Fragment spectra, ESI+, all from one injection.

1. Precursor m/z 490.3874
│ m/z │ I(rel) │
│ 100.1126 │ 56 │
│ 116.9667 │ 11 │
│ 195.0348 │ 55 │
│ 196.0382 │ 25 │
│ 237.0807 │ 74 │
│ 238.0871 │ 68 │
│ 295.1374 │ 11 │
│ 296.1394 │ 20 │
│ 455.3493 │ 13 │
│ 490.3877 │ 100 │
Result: Small ions: 100.1126 C6H14N+. tR 953 s.

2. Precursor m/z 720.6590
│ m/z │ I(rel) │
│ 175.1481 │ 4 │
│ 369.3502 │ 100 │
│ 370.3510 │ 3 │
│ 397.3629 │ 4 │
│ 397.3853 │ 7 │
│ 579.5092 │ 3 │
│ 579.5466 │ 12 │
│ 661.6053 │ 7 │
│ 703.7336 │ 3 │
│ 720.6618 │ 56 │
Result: Ion formula probably C49H86NO2+. A better scan would help confirm this. tR 668 s.
Fragment ions: 720.6618: precursor | 579.5466: C41H71O+ | 397.3853: C29H49+ | 369.3502: C27H45+ | 175.1481: C13H19+

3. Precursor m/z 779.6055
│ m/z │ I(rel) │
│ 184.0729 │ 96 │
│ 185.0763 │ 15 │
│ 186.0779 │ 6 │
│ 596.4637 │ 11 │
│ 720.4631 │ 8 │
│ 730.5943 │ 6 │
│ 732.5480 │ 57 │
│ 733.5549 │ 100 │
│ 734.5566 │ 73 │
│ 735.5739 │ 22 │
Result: A weak lead: SM 40:5;O2, C45H83N2O6P, [M+H]+. tR 368 s.
Fragment ions: 735.5739: C44H80O6P+ | 734.5566: C44H79O6P+• | 733.5549: C44H78O6P+ | 732.5480: C44H77O6P+• | 184.0729: C5H15NO4P+

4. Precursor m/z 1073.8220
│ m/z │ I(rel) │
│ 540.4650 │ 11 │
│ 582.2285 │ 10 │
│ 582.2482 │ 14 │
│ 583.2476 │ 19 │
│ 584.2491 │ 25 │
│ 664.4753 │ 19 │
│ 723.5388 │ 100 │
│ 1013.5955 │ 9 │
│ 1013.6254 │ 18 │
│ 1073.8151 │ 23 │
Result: Ion formula probably C63H114N2O9P+. tR 325 s.

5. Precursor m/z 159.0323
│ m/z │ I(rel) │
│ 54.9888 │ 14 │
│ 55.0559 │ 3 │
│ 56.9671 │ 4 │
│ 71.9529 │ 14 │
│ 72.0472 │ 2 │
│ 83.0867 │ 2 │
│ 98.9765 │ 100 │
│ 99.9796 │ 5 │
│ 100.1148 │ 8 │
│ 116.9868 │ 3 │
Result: Likely inorganic or metal-containing ion. tR 693 s.

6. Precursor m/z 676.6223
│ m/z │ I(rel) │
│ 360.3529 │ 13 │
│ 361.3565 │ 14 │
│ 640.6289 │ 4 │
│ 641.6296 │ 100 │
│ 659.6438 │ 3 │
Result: Likely inorganic or metal-containing ion. tR 561 s.

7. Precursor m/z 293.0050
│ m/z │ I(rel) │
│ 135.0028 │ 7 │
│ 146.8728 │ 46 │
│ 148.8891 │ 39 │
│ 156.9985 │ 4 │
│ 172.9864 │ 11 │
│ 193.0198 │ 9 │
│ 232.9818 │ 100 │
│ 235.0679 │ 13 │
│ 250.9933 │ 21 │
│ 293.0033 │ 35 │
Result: Likely inorganic or metal-containing ion. tR 926 s.

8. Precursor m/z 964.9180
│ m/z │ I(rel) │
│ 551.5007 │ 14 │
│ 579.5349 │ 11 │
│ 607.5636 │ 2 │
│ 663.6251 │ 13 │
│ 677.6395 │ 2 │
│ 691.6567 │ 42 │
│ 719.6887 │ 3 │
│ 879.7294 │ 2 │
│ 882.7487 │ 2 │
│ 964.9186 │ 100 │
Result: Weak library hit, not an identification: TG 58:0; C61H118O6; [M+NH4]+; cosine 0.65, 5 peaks. tR 718 s.

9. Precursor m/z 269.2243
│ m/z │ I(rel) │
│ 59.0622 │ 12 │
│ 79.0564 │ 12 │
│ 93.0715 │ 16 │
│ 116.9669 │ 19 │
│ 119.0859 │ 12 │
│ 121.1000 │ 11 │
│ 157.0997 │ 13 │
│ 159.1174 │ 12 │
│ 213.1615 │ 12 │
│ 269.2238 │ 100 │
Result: Precursor loses C4H8 to 213.1615. Small ions: 119.0859 C9H11+. tR 550 s.

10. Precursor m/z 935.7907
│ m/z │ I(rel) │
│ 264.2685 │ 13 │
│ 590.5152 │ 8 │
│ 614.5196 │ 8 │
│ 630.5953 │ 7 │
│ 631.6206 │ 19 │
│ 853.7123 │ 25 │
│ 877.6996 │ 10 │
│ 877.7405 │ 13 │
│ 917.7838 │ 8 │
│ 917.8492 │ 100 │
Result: Ion formula probably C60H104NO6+. The selected precursor is its M+1 isotope peak. tR 620 s.

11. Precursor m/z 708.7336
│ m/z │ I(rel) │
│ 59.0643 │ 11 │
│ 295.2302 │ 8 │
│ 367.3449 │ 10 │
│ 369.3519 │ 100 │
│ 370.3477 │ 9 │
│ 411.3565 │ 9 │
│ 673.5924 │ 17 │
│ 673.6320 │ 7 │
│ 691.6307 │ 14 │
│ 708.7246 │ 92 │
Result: Formula candidates: C50H94N+, score 0.13. tR 571 s.

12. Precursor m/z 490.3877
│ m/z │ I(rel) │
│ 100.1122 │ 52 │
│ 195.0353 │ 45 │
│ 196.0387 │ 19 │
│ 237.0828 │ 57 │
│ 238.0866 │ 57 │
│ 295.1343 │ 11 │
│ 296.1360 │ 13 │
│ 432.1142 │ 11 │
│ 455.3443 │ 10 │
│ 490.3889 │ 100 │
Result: Small ions: 100.1122 C6H14N+. tR 795 s.

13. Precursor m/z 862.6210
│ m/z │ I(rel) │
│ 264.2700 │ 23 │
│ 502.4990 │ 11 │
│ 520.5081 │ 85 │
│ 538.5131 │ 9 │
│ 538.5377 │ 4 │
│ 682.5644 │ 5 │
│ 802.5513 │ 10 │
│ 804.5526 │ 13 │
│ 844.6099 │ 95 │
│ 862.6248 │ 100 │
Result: A weak lead: Hex2Cer 34:1;O2, C46H87NO13, [M+H]+. tR 360 s.
Fragment ions: 862.6248: precursor | 844.6099: C46H86NO12+ | 804.5526: C42H78NO13+ | 682.5644: C40H76NO7+ | 520.5081: C34H66NO2+ | 502.4990: C34H64NO+ | 264.2700: C18H34N+

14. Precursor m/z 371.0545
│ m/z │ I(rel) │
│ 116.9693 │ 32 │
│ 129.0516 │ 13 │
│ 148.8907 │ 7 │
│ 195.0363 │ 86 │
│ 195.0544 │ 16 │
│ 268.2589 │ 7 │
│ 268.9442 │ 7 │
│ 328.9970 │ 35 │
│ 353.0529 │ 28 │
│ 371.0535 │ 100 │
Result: Likely metal adduct ion. A better scan would help confirm this. tR 423 s.

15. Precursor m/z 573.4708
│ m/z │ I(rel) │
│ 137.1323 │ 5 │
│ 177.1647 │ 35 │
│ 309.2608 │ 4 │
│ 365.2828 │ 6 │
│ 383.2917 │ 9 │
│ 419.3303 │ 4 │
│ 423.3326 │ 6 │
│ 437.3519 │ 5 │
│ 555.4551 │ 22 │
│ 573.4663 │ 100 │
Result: Small ions: 137.1323 C10H17+. tR 420 s.

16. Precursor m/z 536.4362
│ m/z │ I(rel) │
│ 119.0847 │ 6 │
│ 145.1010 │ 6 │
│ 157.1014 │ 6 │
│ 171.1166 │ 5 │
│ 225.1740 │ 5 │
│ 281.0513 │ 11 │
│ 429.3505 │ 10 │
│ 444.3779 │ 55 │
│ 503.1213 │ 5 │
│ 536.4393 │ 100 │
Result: Small ions: 171.1166 C13H15+, 157.1014 C12H13+, 145.1010 C11H13+. tR 601 s.

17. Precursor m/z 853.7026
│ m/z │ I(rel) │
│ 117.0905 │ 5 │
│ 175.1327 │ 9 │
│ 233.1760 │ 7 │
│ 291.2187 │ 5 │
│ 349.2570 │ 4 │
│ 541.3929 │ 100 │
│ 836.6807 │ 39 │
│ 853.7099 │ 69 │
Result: Ion formula probably C58H93O4+. Another ion of the same compound would help confirm this. tR 305 s.

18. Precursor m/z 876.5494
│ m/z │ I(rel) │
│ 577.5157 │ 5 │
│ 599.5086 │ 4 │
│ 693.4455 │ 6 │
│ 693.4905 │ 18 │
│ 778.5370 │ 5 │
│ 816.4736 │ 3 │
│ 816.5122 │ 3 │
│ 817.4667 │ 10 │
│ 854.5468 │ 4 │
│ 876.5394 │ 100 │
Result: A weak lead: PC 42:10, C50H80NO8P, [M+Na]+. tR 348 s.
Fragment ions: 816.5122: C48H74NaO7P+•

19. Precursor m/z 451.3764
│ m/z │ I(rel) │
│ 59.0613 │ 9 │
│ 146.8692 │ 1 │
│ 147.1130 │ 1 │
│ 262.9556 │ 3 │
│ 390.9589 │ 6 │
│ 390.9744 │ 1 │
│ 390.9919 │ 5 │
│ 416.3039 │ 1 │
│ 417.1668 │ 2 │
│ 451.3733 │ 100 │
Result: Ion formula C26H52NaO4+; adduct and structure open. Another ion of the same compound would help confirm this. tR 284 s.

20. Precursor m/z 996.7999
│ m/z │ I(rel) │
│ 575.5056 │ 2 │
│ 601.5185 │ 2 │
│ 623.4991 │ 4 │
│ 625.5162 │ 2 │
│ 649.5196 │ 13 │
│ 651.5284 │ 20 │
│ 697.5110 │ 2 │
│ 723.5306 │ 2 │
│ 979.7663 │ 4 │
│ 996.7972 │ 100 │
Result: Ion formula C65H106NO6+; adduct and structure open. tR 613 s.

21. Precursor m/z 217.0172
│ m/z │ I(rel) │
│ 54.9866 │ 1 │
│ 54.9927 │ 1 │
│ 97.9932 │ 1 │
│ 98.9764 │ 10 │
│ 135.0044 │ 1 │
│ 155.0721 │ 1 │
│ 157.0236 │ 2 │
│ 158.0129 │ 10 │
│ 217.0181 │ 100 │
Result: Likely iron adduct ion: FeC10H11NO+. tR 578 s.

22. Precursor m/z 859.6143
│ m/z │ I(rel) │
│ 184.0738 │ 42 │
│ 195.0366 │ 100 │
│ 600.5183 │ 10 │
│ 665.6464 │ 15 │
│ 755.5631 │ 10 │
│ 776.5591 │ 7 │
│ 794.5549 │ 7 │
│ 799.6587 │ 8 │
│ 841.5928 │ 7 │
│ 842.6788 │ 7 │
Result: A weak lead: PC 38:4;O2, C46H84NO10P, [M+NH4]+. tR 562 s.
Fragment ions: 776.5591: C45H79NO7P+ | 600.5183: C35H70NO6+ | 184.0738: C5H15NO4P+

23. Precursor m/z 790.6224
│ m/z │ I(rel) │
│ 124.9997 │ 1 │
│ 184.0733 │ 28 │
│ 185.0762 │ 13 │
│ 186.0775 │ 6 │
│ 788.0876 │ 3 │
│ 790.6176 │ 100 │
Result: Probably PC 36:1, C44H86NO8P, as [M+H]+. The selected precursor is its M+2 isotope peak. tR 444 s.

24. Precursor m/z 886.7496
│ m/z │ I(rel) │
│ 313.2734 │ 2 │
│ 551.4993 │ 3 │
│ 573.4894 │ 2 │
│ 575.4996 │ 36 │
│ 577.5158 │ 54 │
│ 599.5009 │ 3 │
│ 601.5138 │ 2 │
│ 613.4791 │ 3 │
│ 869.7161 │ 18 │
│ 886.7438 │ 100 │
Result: Ion formula probably C55H100NO7+. tR 592 s.

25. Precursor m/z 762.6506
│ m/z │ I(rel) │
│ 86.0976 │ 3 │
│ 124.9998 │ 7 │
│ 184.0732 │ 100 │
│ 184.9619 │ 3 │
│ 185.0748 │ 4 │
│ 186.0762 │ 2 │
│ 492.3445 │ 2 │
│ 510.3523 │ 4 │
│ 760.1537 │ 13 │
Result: Ion formula probably C43H90N2O6P+. The selected precursor is its M+1 isotope peak. tR 434 s.

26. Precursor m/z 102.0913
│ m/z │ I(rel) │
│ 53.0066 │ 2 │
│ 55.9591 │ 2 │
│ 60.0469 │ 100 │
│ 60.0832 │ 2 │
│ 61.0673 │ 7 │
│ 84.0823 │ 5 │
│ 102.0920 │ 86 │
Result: Ion formula probably C5H12NO+. The call may need more than this one scan. tR 806 s.

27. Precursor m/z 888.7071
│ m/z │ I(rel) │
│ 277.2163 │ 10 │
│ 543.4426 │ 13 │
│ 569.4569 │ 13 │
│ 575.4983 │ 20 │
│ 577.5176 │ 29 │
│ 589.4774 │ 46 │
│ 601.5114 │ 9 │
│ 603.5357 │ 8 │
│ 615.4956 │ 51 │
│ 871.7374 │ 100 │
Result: Ion formula C57H94NO6+; adduct and structure open. tR 572 s.

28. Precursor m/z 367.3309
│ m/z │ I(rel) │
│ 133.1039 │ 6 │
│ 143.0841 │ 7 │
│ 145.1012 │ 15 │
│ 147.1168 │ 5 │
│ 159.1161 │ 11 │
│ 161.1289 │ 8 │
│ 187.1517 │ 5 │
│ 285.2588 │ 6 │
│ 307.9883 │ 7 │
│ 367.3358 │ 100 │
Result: Small ions: 147.1168 C11H15+, 145.1012 C11H13+. Formula candidates: C22H43N2O2+, score 0.19. tR 652 s.

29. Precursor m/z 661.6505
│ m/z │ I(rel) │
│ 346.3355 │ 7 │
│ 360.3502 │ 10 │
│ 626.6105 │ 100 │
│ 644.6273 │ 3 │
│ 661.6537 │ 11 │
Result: Ion formula probably C44H85O3+. Another ion of the same compound would help confirm this. tR 548 s.

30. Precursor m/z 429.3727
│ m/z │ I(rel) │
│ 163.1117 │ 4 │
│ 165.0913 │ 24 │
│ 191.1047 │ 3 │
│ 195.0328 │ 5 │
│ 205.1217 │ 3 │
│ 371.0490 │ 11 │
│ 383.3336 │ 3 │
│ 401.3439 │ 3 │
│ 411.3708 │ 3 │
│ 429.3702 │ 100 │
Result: Likely formula C29H48O2 ([M+H]+, ion C29H49O2+). Likely class: Prenol lipids. tR 581 s.
Fragment ions: 429.3702: precursor | 401.3439: C27H45O2+ | 383.3336: C27H43O+ | 205.1217: C13H17O2+ | 165.0913: C10H13O2+ | 163.1117: C11H15O+
Ranked candidates for C29H48O2 [M+H]+: Cc1c(C)c2c(c(C)c1O)CCC(C)(C=CCC(C)CCCC(C)CCCC(C)C)O2, p=25% | C=C(C)C(CCC(C)CCCC(C)C)CCC1(C)CCc2c(C)c(O)c(C)c(C)c2O1, p=3% | not listed, p=72%

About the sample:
Sample origin: Homo sapiens
Time: baseline before first ECT
Treatment: electroconvulsive therapy
Clinical group: treatment-resistant depression
Material: blood plasma
Method: QTOF positive mode
Project: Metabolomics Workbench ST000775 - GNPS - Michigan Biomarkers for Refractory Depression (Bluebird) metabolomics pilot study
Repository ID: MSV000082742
